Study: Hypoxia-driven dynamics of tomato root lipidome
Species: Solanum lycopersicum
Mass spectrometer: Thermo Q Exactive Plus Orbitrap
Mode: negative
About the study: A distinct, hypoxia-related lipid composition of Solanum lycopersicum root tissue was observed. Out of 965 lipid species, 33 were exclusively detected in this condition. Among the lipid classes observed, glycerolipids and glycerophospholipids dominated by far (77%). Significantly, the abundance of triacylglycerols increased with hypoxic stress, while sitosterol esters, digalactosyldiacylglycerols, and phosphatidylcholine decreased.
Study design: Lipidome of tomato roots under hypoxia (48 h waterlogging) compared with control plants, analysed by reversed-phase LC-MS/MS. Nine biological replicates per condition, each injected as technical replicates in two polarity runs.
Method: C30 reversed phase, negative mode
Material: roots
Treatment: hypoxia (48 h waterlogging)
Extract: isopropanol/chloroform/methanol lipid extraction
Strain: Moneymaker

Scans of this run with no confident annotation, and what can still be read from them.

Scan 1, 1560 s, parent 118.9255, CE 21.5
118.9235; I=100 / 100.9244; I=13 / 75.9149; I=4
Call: Reads as inorganic or metal-containing ion. A better scan would help confirm this. The spectrum may be mixed.

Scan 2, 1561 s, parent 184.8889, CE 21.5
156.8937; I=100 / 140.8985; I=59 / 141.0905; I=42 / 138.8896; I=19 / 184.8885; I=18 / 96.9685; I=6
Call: Losses from the precursor: CO to 156.8937, CO2 to 140.8985. The spectrum may be mixed.

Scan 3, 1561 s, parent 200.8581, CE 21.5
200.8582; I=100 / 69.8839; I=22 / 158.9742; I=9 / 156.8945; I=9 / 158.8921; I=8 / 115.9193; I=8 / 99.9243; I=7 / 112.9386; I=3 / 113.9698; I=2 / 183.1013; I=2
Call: Reads as inorganic or metal-containing ion.

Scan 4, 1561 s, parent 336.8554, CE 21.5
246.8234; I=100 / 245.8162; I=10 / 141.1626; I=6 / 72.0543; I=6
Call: Reads as inorganic or metal-containing ion. A better scan would help confirm this.

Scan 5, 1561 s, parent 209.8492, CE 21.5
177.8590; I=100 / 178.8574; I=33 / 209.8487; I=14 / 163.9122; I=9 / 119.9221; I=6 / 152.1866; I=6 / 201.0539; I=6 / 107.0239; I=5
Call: Reads as inorganic or metal-containing ion. A better scan would help confirm this.

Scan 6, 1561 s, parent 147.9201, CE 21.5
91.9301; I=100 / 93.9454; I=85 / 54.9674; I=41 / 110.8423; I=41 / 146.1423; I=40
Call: Reads as inorganic or metal-containing ion.

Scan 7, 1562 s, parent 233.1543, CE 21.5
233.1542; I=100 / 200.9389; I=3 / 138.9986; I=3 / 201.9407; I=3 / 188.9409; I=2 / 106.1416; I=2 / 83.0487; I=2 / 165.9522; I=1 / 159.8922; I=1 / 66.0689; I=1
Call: Reads as inorganic or metal-containing ion. A better scan would help confirm this.

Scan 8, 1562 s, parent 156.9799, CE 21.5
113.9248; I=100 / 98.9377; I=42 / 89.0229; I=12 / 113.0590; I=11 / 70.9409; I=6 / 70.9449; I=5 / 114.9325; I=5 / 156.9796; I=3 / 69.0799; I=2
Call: Reads as inorganic or metal-containing ion.

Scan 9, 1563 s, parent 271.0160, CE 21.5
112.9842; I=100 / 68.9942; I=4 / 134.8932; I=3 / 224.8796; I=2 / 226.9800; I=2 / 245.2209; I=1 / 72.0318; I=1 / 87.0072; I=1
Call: Reads as inorganic or metal-containing ion.

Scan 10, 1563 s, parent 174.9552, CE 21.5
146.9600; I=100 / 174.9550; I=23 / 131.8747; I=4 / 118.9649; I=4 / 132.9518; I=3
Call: Reads as inorganic or metal-containing ion.

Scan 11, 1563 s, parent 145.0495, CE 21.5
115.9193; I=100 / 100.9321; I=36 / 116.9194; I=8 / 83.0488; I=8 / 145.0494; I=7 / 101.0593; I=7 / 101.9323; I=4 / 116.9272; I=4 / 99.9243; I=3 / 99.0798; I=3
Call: Reads as inorganic or metal-containing ion. The spectrum may be mixed.

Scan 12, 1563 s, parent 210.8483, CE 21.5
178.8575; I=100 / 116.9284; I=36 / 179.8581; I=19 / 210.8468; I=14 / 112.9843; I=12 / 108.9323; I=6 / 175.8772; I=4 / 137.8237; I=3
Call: Reads as inorganic or metal-containing ion. The spectrum may be mixed.

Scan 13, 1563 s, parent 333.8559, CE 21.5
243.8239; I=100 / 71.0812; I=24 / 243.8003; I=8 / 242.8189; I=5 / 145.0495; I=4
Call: Reads as inorganic or metal-containing ion.

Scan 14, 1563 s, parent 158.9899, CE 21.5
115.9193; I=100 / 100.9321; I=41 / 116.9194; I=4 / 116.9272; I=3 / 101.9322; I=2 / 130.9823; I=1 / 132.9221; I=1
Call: Reads as inorganic or metal-containing ion. The spectrum may be mixed.

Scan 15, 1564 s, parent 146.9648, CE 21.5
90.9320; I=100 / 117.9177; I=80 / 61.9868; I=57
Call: Reads as inorganic or metal-containing ion. The spectrum may be mixed.
